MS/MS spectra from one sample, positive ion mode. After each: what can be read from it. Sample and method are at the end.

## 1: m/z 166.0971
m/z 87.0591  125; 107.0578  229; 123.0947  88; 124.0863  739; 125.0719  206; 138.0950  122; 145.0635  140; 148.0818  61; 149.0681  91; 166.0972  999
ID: C8H12N3O+; most likely C8H11N3O as [M+H]+. No structure assigned. This scan alone may not settle the call. RT = 9.3 min.
Chance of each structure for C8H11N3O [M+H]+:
  N-(2,5-dimethylpyrimidin-4-yl)acetamide, CC(=O)Nc1nc(C)ncc1C (in silico), p=7%
  CC(=O)Nc1cnc(C)nc1C (in silico), p=3%
  CC(=O)Nc1nc(C)cnc1C (in silico), p=3%
  other, p=87%
Assigned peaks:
  m/z 166.0972 precursor
  m/z 125.0719 C6H9N2O+ loss of C2H3N
  m/z 124.0863 C6H10N3+ loss of C2H2O

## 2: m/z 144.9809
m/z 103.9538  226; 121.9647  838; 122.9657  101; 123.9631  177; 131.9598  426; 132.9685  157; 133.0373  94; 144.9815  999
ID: Reads as inorganic or metal-containing ion. RT = 9.3 min

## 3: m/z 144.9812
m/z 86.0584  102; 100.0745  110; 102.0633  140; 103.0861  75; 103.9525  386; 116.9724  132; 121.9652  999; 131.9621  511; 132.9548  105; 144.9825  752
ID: Reads as inorganic or metal-containing ion. RT = 9.3 min

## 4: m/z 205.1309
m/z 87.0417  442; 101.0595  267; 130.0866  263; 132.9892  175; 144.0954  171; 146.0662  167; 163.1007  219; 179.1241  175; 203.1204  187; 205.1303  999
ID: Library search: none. Candidate ion formulas, none certain: C7H17N4O3+ (score 0.22, explains 31%). By mass alone: 130.0866 C6H12NO2+. RT = 9.3 min

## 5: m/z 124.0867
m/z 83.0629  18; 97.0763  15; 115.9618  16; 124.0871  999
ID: Tentative composition C6H10N3+. RT = 9.4 min

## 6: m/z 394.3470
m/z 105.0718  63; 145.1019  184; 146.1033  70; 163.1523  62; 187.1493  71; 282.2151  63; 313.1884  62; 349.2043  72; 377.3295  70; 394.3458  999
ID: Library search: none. No formula scored well. By mass alone: 145.1019 C11H13+. RT = 9.4 min

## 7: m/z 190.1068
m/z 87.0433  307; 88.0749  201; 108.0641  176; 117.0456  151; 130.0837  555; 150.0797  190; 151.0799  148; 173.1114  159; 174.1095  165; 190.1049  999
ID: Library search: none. No formula scored well. By mass alone: 88.0749 C4H10NO+, 87.0433 C4H7O2+. RT = 9.4 min

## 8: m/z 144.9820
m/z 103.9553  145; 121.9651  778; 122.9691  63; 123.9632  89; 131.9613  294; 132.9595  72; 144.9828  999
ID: Reads as inorganic or metal-containing ion. RT = 9.4 min

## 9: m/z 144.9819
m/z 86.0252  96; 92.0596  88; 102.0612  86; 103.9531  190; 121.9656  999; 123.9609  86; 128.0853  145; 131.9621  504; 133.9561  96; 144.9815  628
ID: Likely iron adduct ion: FeC3H7NO2+. RT = 9.5 min

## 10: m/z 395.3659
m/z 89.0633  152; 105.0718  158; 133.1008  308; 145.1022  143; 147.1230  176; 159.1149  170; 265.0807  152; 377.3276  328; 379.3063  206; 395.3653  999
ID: Tentative composition C29H47+. The call may need more than this one scan. Some main peaks are unassigned, so the spectrum may be mixed. RT = 9.5 min

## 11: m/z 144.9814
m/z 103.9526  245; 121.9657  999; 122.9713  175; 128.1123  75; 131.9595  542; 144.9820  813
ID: Reads as inorganic or metal-containing ion. RT = 9.5 min

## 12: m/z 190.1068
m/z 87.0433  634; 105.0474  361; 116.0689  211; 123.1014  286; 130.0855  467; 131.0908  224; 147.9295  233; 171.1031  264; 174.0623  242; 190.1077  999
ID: Ion formula C8H16NO4+; adduct and structure open. This scan alone may not settle the call. RT = 9.5 min

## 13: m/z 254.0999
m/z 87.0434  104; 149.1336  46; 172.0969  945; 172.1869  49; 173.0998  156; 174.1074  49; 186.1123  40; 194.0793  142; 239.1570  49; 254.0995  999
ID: [M+Na]+ of C10H17NO5; best candidate, uncertain: 2-[acetyl(2-acetyloxyethyl)amino]ethyl acetate, CC(=O)OCCN(CCOC(C)=O)C(C)=O. Class: Carboxylic acids and derivatives. This scan alone may not settle the call. RT = 9.6 min.
Chance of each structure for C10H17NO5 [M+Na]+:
  2-[acetyl(2-acetyloxyethyl)amino]ethyl acetate, CC(=O)OCCN(CCOC(C)=O)C(C)=O, p=55%
  other, p=45%
Assigned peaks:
  m/z 254.0995 precursor
  m/z 194.0793 C8H13NNaO3+ loss of C2H4O2
  m/z 186.1123 C9H16NO3+ loss of CHNaO2
  m/z 172.0969 C8H14NO3+ loss of C2H3NaO2
  m/z 87.0434 C4H7O2+

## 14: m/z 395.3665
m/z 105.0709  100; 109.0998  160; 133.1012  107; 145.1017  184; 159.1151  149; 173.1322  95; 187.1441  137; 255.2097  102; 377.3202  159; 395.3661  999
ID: Tentative composition C29H47+. RT = 9.6 min

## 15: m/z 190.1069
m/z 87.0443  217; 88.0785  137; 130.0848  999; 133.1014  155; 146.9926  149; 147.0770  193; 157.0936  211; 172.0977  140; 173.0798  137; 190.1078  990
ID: Tentative composition C8H16NO4+. RT = 9.7 min

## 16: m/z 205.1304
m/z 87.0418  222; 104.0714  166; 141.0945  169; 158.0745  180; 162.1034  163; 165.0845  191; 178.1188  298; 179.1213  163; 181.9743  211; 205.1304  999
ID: Tentative composition C10H18N2NaO+. The call may need more than this one scan. RT = 9.7 min

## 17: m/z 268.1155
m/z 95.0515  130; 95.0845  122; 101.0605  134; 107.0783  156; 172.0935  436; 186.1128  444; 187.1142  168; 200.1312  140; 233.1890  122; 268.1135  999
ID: Tentative composition C11H19NNaO5+. RT = 9.7 min

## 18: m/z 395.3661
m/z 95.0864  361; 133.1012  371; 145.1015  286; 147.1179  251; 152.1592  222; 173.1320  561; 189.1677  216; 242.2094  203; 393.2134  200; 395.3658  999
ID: Tentative composition C24H47N2O2+. The call may need more than this one scan. RT = 9.7 min

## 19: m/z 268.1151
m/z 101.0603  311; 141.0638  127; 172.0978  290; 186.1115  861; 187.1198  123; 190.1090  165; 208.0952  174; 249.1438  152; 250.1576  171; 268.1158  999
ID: Tentative composition C11H19NNaO5+. This scan alone may not settle the call. RT = 9.7 min.
Chance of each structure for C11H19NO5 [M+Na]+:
  CC(=O)OCCCN(CCOC(C)=O)C(C)=O (in silico), p=7%
  CC(=O)OCCN1CCC(O)C1COC(C)=O, p=4%
  other, p=89%
Assigned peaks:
  m/z 268.1158 precursor
  m/z 208.0952 C9H15NNaO3+ loss of C2H4O2
  m/z 186.1115 C9H16NO3+ loss of C2H3NaO2
  m/z 172.0978 C8H14NO3+ loss of C3H5NaO2
  m/z 101.0603 C5H9O2+

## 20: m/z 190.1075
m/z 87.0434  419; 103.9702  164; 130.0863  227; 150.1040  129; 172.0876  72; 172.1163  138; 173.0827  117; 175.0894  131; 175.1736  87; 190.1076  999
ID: Ion formula C8H16NO4+; adduct and structure open. RT = 9.8 min

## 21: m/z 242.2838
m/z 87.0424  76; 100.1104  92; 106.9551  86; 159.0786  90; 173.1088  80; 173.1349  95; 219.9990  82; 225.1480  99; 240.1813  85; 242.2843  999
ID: Ion formula C16H36N+; adduct and structure open. This scan alone may not settle the call. RT = 9.8 min

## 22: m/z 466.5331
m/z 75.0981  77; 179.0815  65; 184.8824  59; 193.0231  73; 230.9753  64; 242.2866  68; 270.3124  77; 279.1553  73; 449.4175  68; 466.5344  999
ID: Tentative composition C32H68N+. This scan alone may not settle the call. RT = 9.8 min

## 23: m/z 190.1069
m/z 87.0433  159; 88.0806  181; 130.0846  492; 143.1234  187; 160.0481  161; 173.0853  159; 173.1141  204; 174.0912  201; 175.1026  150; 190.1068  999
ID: Tentative composition C8H16NO4+. This scan alone may not settle the call. Some main peaks are unassigned, so the spectrum may be mixed. RT = 9.9 min

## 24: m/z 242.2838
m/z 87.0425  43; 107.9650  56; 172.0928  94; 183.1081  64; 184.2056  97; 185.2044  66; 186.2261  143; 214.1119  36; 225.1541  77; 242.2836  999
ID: Tentative composition C16H36N+. RT = 9.9 min

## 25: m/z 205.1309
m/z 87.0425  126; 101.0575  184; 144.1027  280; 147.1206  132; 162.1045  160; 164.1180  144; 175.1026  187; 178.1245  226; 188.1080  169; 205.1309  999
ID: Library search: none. No formula scored well. By mass alone: 144.1027 C7H14NO2+. RT = 9.9 min

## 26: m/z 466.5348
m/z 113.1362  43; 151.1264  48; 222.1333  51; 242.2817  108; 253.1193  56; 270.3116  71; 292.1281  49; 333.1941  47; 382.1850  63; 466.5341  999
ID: Tentative composition C32H68N+. RT = 9.9 min

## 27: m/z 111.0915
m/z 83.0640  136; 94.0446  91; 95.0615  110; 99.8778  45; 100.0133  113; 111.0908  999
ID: Tentative composition C6H11N2+. RT = 9.9 min

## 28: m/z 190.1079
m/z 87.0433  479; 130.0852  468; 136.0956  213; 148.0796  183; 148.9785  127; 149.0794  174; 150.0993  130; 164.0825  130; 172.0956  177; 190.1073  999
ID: Ion formula C8H16NO4+; adduct and structure open. This scan alone may not settle the call. RT = 9.9 min

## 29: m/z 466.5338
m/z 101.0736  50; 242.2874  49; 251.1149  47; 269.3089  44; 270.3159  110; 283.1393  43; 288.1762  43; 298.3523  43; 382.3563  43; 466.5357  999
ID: Tentative composition C32H68N+. RT = 9.9 min

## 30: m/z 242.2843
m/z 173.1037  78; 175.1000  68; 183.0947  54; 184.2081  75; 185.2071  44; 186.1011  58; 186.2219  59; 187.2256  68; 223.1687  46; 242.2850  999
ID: Tentative composition C16H36N+. RT = 9.9 min

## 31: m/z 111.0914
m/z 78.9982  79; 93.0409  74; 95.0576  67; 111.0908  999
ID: Tentative composition C6H11N2+. RT = 9.9 min

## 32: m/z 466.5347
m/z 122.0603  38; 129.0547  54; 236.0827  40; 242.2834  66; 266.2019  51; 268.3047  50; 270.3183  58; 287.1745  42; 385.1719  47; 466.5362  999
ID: Ion formula C32H68N+; adduct and structure open. RT = 9.9 min

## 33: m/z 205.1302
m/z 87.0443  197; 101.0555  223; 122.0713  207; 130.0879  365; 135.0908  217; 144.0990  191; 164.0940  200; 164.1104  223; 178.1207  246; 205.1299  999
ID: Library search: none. No formula scored well. RT = 9.9 min

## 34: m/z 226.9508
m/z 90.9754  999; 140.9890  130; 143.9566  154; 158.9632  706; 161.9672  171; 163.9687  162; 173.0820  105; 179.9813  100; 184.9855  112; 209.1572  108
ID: Likely salt cluster ion: C3HO4F3Na3+. This scan alone may not settle the call. RT = 9.9 min

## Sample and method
Listed for the study as a whole: Homo sapiens, environmental samples
Acquired on: maXis
Preparation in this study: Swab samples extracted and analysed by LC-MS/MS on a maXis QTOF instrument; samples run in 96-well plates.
Sample: material: house floor surface
Title: Amazon skin and environmental samples
